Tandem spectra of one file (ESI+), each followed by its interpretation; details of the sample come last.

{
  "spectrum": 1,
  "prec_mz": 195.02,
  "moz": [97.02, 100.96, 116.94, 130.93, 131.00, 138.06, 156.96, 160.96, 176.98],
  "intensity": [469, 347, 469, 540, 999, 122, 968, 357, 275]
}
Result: Reads as inorganic or metal-containing ion. Estimated probability 0.65. tR 1.7 min.

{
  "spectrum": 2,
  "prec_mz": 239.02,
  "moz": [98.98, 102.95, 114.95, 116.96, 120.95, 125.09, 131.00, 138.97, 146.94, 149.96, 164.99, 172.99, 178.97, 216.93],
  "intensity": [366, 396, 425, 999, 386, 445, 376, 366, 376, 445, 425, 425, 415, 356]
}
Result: Reads as inorganic or metal-containing ion. Estimated probability 0.65. tR 2.5 min.

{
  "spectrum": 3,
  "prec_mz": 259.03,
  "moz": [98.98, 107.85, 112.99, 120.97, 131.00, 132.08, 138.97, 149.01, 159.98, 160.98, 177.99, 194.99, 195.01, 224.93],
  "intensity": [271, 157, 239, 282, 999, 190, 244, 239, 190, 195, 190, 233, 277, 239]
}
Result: Reads as inorganic or metal-containing ion. Estimated probability 0.65. tR 2.5 min.

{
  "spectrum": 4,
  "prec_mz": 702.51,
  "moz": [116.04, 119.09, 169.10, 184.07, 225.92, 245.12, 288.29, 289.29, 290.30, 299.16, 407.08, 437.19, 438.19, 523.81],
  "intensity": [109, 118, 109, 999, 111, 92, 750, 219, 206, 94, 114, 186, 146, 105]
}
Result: Ion formula probably C38H73NO8P+. Estimated probability 0.64. tR 5.5 min.

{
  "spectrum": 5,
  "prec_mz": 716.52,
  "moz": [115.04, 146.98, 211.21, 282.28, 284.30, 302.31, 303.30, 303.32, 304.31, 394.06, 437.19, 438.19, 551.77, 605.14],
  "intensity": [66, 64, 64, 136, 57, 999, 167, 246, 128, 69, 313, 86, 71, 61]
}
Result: Ion formula probably C39H75NO8P+. Estimated probability 0.53. tR 5.8 min.
Chance of each structure for C39H74NO8P [M+H]+: CCCCCC=CCC=CCCCCCCCC(=O)OCC(O)COP(=O)(O)OCCNC(=O)CCCCCCCCCCCCCCC: 10% | CCCCCCC=CC=CCCCCCCCC(=O)OCC(O)COP(=O)(O)OCCNC(=O)CCCCCCCCCCCCCCC: 4% | something else: 86%

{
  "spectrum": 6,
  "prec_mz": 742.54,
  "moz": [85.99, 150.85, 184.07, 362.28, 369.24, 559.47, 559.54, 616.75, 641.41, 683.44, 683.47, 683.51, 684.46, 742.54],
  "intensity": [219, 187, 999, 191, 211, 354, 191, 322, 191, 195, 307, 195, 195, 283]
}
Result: Ion formula probably C41H77NO8P+. tR 7.2 min.

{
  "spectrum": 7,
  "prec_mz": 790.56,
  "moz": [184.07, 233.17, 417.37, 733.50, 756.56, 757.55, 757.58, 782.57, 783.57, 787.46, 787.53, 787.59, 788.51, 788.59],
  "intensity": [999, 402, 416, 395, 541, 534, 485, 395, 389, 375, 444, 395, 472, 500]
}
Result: Tentatively the lipid PC 34:2;O2 (C42H81NO10P, [M]+). tR 9.3 min.

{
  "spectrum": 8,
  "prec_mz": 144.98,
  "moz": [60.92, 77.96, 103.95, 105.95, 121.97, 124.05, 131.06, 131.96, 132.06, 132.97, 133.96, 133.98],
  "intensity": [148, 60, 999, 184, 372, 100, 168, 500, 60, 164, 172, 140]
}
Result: Reads as inorganic or metal-containing ion. Estimated probability 0.80. tR 12.7 min.

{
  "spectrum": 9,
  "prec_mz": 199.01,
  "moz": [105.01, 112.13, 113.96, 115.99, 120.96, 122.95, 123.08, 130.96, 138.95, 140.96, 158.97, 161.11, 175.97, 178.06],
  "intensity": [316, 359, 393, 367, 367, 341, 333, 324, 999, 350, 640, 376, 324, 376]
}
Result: Reads as inorganic or metal-containing ion. Estimated probability 0.65. tR 13.6 min.

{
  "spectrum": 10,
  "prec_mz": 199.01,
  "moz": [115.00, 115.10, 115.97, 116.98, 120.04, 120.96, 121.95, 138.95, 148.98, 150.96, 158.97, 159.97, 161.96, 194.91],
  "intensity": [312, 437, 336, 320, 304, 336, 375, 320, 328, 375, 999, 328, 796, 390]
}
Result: Reads as inorganic or metal-containing ion. Estimated probability 0.65. tR 13.8 min.

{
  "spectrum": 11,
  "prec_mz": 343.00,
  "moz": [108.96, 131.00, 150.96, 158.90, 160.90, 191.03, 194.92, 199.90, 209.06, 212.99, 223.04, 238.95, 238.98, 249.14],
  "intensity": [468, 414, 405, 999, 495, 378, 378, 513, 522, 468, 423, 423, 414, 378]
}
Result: Reads as inorganic or metal-containing ion. Estimated probability 0.65. tR 13.9 min.

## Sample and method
Sample origin: Homo sapiens
Mass spectrometer: maXis
Preparation in this study: UPLC separation with high-resolution qTOF MS on a Bruker maXis.
Study design: Sputum samples from cystic fibrosis patients were analysed by UPLC-MS on a maXis instrument. Each sample comes from a different patient and no treatment comparison is defined.
Material: sputum
Clinical group: cystic fibrosis
Method: UPLC, Bruker maXis
Study: UPLC May 2014 CF Sputum
Accession: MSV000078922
